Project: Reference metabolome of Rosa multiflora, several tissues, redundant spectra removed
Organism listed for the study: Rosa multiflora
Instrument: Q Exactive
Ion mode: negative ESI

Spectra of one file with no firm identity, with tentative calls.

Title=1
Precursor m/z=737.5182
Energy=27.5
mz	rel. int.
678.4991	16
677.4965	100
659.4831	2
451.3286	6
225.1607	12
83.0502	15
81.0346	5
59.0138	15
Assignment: Precursor loses C2H4O2 to 677.4965. Fragments with one fitting formula: 83.0502 C5H7O-, 81.0346 C5H5O-, 59.0138 C2H3O2-.

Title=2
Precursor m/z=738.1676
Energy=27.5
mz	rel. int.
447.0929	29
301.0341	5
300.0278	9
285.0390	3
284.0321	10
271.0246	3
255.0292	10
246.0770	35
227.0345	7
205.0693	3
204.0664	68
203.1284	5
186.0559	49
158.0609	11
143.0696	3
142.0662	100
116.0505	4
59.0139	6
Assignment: Fragments with one fitting formula: 158.0609 C10H8NO-, 142.0662 C10H8N-, 59.0139 C2H3O2-.

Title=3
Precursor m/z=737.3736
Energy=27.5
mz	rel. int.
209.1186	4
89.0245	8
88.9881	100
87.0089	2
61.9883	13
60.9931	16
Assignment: Fragments with one fitting formula: 89.0245 C3H5O3-.

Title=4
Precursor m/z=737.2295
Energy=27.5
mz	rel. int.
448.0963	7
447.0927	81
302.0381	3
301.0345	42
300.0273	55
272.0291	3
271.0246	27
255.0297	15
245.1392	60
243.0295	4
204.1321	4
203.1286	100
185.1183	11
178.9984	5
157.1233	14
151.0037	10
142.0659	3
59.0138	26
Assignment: Likely formula C34H42O18 ([M-H]-, ion C34H41O18-).
Fragment ions: 59.0138 = C2H3O2- | 157.1233 = C9H17O2- | 185.1183 = C10H17O3- | 203.1286 = C10H19O4- | 245.1392 = C12H21O5- | 300.0273 = C15H8O7-• | 447.0927 = C21H19O11-

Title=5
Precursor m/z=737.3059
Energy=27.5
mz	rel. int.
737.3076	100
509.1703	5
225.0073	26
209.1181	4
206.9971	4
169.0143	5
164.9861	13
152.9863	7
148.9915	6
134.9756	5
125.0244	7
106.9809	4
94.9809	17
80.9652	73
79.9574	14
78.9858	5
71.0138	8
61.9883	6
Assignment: Tentative composition C33H53O16S-.
Fragment ions: 71.0138 = C3H3O2- | 78.9858 = CH3O2S- | 80.9652 = HO3S- | 94.9809 = CH3O3S- | 106.9809 = C2H3O3S- | 125.0244 = C6H5O3- | 134.9756 = C3H3O4S- | 148.9915 = C4H5O4S- | 152.9863 = C3H5O5S- | 164.9861 = C4H5O5S- | 169.0143 = C7H5O5- | 206.9971 = C6H7O6S- | 209.1181 = C12H17O3- | 225.0073 = C6H9O7S- | 509.1703 = C21H33O12S- | 737.3076 = C33H53O16S- (precursor)

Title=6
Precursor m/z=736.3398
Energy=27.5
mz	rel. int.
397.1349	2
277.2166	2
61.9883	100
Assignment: Tentative formulas, best first: C46H46N3O6-, score 0.25.

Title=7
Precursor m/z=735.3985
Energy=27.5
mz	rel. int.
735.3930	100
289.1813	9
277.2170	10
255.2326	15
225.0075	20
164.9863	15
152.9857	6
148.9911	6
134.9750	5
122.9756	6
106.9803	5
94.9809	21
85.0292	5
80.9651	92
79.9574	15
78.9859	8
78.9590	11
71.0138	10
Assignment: Fragments with one fitting formula: 85.0292 C4H5O2-, 71.0138 C3H3O2-.

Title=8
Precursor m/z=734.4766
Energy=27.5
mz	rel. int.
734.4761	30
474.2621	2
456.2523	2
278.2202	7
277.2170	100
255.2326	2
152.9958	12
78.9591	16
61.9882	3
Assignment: Likely formula C41H70NO8P ([M-H]-, ion C41H69NO8P-).
Ranked candidates for C41H70NO8P [M-H]-: CCC=CCC=CCC=CCCCCCCCC(=O)OCC(O)COP(=O)(O)OCCNC(=O)CCCCC=CCC=CCC=CCCCCC (0.12) | other (0.88)
Fragment ions: 78.9591 = O3P- | 152.9958 = C3H6O5P- | 277.2170 = C18H29O2- | 734.4761 = C41H69NO8P- (precursor)

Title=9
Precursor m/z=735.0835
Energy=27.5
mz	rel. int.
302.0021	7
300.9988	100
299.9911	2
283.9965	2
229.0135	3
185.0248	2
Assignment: Likely formula C34H24O19 ([M-H]-, ion C34H23O19-). Likely class: Tannins.

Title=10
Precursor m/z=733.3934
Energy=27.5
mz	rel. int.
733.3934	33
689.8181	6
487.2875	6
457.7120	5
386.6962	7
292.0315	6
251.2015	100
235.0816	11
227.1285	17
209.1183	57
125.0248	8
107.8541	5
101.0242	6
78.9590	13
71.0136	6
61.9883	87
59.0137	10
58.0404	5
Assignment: Fragments with one fitting formula: 125.0248 C6H5O3-, 101.0242 C4H5O3-, 71.0136 C3H3O2-, 59.0137 C2H3O2-.

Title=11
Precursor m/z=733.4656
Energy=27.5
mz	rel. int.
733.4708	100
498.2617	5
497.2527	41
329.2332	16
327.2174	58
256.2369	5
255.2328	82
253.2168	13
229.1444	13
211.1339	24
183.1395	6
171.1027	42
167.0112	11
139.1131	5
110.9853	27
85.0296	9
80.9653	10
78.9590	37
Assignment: Likely formula C38H71O11P ([M-H]-, ion C38H70O11P-). Likely class: Glycerophospholipids.
Fragment ions: 78.9590 = O3P- | 85.0296 = C4H5O2- | 110.9853 = CH4O4P- | 139.1131 = C9H15O- | 167.0112 = C4H8O5P- | 171.1027 = C9H15O3- | 183.1395 = C11H19O2- | 211.1339 = C12H19O3- | 229.1444 = C12H21O4- | 253.2168 = C16H29O2- | 255.2328 = C16H31O2- | 327.2174 = C18H31O5- | 329.2332 = C18H33O5- | 497.2527 = C22H42O10P- | 733.4708 = C38H70O11P- (precursor)

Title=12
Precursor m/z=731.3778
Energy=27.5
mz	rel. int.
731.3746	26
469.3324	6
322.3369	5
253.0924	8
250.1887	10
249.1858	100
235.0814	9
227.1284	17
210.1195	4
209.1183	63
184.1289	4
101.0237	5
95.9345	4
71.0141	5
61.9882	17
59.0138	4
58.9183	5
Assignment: Fragments with one fitting formula: 71.0141 C3H3O2-.

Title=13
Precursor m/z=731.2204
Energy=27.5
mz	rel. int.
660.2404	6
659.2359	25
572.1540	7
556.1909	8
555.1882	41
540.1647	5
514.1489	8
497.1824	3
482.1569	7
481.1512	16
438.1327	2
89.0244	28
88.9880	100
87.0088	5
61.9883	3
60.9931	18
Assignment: Precursor loses C6H8O6 to 555.1882. Fragments with one fitting formula: 89.0244 C3H5O3-, 87.0088 C3H3O3-. Often a marker: 89.0244 (lactate); isomers are possible. Tentative formulas, best first: C36H35N4O13-, score 0.15.

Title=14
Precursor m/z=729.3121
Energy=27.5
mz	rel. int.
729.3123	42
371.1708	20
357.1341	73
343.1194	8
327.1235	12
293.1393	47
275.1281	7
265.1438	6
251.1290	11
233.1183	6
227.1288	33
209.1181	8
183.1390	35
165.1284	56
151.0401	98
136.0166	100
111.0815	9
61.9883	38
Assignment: Fragments with one fitting formula: 165.1284 C11H17O-, 111.0815 C7H11O-.

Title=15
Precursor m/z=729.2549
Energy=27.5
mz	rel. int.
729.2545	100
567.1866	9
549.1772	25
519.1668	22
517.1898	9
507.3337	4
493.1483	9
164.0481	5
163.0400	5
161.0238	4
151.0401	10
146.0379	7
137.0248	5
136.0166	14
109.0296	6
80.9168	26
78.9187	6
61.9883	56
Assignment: Fragments with one fitting formula: 109.0296 C6H5O2-.

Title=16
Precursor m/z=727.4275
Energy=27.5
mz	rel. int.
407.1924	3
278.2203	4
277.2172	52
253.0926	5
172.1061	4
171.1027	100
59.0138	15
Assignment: Tentative formulas, best first: C38H63O13-, score 0.89. If C38H63O13-: main product ions: 277.2172 C18H29O2-, 253.0926 C9H17O8-, 171.1027 C9H15O3-, 59.0138 C2H3O2-.

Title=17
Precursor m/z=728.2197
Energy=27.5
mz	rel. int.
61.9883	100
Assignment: Tentative formulas, best first: C35H38NO16-, score 0.88.

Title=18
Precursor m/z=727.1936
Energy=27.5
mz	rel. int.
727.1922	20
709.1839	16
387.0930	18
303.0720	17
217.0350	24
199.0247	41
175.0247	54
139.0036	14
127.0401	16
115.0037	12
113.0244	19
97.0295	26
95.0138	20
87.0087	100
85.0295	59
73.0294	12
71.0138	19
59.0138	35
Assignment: Likely formula C28H40O22 ([M-H]-, ion C28H39O22-).
Fragment ions: 59.0138 = C2H3O2- | 71.0138 = C3H3O2- | 73.0294 = C3H5O2- | 85.0295 = C4H5O2- | 87.0087 = C3H3O3- | 95.0138 = C5H3O2- | 97.0295 = C5H5O2- | 113.0244 = C5H5O3- | 115.0037 = C4H3O4- | 127.0401 = C6H7O3- | 175.0247 = C6H7O6- | 199.0247 = C8H7O6- | 217.0350 = C8H9O7- | 303.0720 = C12H15O9- | 387.0930 = C16H19O11- | 709.1839 = C28H37O21- | 727.1922 = C28H39O22- (precursor)

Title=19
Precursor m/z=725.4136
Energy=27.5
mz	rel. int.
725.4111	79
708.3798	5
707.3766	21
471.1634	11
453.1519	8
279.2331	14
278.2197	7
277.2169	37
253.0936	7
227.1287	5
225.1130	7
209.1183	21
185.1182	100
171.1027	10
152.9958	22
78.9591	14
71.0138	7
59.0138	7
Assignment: Fragments with one fitting formula: 171.1027 C9H15O3-, 71.0138 C3H3O2-, 59.0138 C2H3O2-.

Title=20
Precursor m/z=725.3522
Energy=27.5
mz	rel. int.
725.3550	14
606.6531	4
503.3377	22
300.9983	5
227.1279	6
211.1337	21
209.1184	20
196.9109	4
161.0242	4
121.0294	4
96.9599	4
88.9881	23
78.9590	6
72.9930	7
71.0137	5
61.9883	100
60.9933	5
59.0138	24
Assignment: Fragments with one fitting formula: 72.9930 C2HO3-, 59.0138 C2H3O2-.

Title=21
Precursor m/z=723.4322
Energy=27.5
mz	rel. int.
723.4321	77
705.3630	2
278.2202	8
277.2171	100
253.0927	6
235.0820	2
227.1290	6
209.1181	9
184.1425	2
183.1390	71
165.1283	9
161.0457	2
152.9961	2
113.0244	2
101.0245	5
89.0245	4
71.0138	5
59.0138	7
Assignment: Tentative composition C39H63O12-.
Fragment ions: 59.0138 = C2H3O2- | 71.0138 = C3H3O2- | 101.0245 = C4H5O3- | 165.1283 = C11H17O- | 183.1390 = C11H19O2- | 209.1181 = C12H17O3- | 227.1290 = C12H19O4- | 253.0927 = C9H17O8- | 277.2171 = C18H29O2- | 723.4321 = C39H63O12- (precursor)

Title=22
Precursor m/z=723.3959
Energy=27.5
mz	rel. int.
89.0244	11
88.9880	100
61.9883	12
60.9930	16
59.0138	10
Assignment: Fragments with one fitting formula: 89.0244 C3H5O3-, 59.0138 C2H3O2-. Tentative formulas, best first: C30H63N2O15S-, score 0.10.

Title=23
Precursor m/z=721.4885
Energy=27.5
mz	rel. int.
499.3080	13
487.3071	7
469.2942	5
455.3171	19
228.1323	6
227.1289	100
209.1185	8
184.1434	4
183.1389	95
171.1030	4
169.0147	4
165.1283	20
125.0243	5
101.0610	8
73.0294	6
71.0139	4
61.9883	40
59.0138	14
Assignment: Fragments with one fitting formula: 125.0243 C6H5O3-, 101.0610 C5H9O2-, 73.0294 C3H5O2-, 59.0138 C2H3O2-.

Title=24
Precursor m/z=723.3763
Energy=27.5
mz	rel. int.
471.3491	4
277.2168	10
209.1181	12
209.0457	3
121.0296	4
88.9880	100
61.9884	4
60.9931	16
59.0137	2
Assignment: Tentative formulas, best first: C41H55O11-, score 0.72; C42H51N4O7-, score 0.09. If right, neutral C41H56O11, [M-H]-. If C41H55O11-: assigned ions: 277.2168 C18H29O2-, 209.1181 C12H17O3-, 121.0296 C7H5O2-, 88.9880 C2HO4-, 60.9931 CHO3-.

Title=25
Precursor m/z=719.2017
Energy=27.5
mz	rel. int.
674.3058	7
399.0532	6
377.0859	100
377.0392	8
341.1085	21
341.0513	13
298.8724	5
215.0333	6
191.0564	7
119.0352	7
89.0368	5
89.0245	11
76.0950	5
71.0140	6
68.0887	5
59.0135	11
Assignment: Fragments with one fitting formula: 119.0352 C4H7O4-, 89.0245 C3H5O3-, 71.0140 C3H3O2-, 59.0135 C2H3O2-.
